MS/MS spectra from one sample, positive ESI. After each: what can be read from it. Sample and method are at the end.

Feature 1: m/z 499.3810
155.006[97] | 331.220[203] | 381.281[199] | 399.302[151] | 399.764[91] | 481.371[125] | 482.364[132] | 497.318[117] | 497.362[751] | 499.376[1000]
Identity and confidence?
Tentative composition C32H51O4+. A better scan would help confirm this. tR 5.3 min.

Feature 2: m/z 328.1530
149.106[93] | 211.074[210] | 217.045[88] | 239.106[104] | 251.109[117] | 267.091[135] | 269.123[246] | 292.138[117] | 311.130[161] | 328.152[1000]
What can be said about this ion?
Ion formula C19H22NO4+; adduct and structure open. A better scan would help confirm this. tR 2.5 min.

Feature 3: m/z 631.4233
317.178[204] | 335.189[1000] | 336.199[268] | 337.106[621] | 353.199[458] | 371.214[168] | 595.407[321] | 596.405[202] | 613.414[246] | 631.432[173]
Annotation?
Losses from the precursor: H2O to 613.414. Candidate ion formulas, none certain: C36H60N2O5P+ 0.09. tR 4.4 min.

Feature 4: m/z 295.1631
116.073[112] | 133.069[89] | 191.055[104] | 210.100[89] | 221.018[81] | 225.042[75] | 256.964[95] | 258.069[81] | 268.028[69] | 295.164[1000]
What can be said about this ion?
Ion formula C15H23N2O4+; adduct and structure open. A better scan would help confirm this. tR 2.2 min.

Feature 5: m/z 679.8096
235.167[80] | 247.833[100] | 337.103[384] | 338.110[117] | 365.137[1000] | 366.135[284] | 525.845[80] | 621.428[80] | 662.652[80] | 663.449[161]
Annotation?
No confident match or formula. tR 6.3 min.

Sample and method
Organism: Homo sapiens
Instrument: maXis
This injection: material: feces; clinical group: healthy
Title: DrugMetabolism
Repository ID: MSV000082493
